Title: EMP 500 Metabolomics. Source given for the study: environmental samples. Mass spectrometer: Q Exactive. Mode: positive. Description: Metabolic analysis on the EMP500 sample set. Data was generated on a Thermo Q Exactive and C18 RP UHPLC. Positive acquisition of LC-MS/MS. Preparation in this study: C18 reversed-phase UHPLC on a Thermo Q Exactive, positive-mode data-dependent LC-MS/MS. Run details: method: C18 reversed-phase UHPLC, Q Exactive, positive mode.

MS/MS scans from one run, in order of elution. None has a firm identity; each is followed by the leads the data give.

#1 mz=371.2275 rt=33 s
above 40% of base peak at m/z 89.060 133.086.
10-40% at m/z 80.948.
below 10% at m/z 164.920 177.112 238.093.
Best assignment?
Likely Octaethylene glycol, OCCOCCOCCOCCOCCOCCOCCOCCO (C16H34O9, [M+H]+). Likely class: Organooxygen compounds.
Peak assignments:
  177.112 C8H17O4+ from *CCOCCOCCOCCO
  89.060 C4H9O2+ from *CCOCCO
Ranked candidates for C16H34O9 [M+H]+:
  Octaethylene glycol, OCCOCCOCCOCCOCCOCCOCCOCCO (70%)
  something else (30%)

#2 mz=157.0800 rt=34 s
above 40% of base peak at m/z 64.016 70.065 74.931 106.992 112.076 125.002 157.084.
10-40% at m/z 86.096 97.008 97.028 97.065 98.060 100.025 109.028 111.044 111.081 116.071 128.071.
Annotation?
Fragments with one fitting formula: 70.065 C4H8N+. Possible markers: 70.065 (proline immonium).

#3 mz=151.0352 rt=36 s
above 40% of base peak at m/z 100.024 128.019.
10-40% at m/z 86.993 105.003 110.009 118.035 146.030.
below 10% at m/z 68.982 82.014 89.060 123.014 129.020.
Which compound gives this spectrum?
Reads as magnesium adduct ion (MgC5H7N2O2+).

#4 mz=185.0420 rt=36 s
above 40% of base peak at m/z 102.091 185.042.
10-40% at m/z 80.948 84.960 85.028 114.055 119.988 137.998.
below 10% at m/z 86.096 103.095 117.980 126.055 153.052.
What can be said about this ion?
Best ion formula, uncertain: C6H10NaO5+. This scan alone may not settle the call. Much of the strong signal is not assigned to this ion.

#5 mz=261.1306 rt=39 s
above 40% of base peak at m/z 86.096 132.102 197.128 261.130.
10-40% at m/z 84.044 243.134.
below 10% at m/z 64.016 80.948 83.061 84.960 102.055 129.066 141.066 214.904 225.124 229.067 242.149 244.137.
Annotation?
Fragments with one fitting formula: 141.066 C6H9N2O2+, 132.102 C6H14NO2+, 129.066 C5H9N2O2+, 102.055 C4H8NO2+, 86.096 C5H12N+, 84.044 C4H6NO+, 83.061 C4H7N2+. Possible markers: 86.096 (leucine or isoleucine immonium), 84.044 (glutamate or glutamine fragment).

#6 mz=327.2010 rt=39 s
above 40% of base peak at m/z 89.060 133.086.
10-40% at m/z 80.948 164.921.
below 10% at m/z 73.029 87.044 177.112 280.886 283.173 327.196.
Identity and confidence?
Likely heptaethylene glycol, OCCOCCOCCOCCOCCOCCOCCO (C14H30O8, [M+H]+). Likely class: Organooxygen compounds.
Peak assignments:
  177.112 C8H17O4+ from *CCOCCOCCOCCO
  89.060 C4H9O2+ from *CCOCCO
  87.044 C4H7O2+
  73.029 C3H5O2+
Ranked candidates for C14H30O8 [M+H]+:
  heptaethylene glycol, OCCOCCOCCOCCOCCOCCOCCO (72%)
  something else (28%)

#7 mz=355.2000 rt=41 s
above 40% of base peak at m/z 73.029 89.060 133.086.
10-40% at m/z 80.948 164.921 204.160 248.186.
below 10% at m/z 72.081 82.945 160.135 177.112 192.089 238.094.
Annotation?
Fragments with one fitting formula: 89.060 C4H9O2+, 73.029 C3H5O2+, 72.081 C4H10N+. Possible markers: 89.060 (polyethylene glycol unit).

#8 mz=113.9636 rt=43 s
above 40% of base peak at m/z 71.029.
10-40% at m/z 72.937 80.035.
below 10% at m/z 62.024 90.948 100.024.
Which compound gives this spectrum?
Reads as iron adduct ion (FeC2H4NO+). This scan alone may not settle the call.

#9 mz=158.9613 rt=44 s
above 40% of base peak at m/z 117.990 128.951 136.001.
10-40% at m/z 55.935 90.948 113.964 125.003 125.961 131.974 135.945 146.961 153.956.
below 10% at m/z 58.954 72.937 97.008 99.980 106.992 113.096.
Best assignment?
Reads as inorganic or metal-containing ion.

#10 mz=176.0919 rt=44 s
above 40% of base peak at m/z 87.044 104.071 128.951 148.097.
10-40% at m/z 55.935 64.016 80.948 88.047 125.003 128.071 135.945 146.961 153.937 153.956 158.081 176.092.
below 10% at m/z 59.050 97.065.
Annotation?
Best ion formula, uncertain: C7H14NO4+.
Peak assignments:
  176.092 C7H14NO4+ (precursor)
  158.081 C7H12NO3+
  148.097 C6H14NO3+
  128.071 C6H10NO2+
  104.071 C4H10NO2+
  97.065 C6H9O+
  87.044 C4H7O2+
  59.050 C3H7O+

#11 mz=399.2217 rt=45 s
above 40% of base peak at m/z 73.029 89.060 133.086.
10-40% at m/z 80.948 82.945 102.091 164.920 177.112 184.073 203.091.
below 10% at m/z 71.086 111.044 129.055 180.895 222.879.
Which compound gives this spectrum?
Ion C17H35O10+, likely [M+H]+ of C17H34O10; structure open. This scan alone may not settle the call.
Peak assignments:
  203.091 C9H15O5+
  184.073 C9H12O4+•
  177.112 C8H17O4+
  129.055 C6H9O3+
  111.044 C6H7O2+
  89.060 C4H9O2+
  73.029 C3H5O2+
  71.086 C5H11+
Ranked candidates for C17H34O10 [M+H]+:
  O=COCCOCCOCCOCCOCCOCCOCCOCCO (in silico) (13%)
  O=C(O)CCOCCOCCOCCOCCOCCOCCOCCO (12%)
  something else (75%)

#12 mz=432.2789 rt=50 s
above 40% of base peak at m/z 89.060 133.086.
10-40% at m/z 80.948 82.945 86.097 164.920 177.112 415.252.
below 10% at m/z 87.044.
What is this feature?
Likely Nonaethylene glycol, OCCOCCOCCOCCOCCOCCOCCOCCOCCO (C18H38O10, [M+NH4]+). Likely class: Organooxygen compounds.
Peak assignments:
  415.252 C18H39O10+
  177.112 C8H17O4+ from *CCOCCOCCOCCO
  89.060 C4H9O2+ from *CCOCCO
  87.044 C4H7O2+
Ranked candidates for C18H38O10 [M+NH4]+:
  Nonaethylene glycol, OCCOCCOCCOCCOCCOCCOCCOCCOCCO (84%)
  something else (16%)

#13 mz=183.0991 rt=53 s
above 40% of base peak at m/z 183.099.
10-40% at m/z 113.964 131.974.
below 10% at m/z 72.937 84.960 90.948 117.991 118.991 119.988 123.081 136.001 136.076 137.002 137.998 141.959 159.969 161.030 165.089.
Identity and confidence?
Best ion formula, uncertain: C6H11N6O+. This scan alone may not settle the call.

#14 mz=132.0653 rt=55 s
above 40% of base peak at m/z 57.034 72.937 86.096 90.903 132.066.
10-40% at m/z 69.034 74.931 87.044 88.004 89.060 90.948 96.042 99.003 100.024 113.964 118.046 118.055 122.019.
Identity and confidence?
Best ion formula, uncertain: C5H10NO3+. Much of the strong signal is not assigned to this ion.

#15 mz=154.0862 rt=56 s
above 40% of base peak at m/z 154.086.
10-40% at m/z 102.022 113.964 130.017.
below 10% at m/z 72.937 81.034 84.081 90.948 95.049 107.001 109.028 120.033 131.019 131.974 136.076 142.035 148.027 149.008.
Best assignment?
Ion formula C8H12NO2+; adduct and structure open. This scan alone may not settle the call.
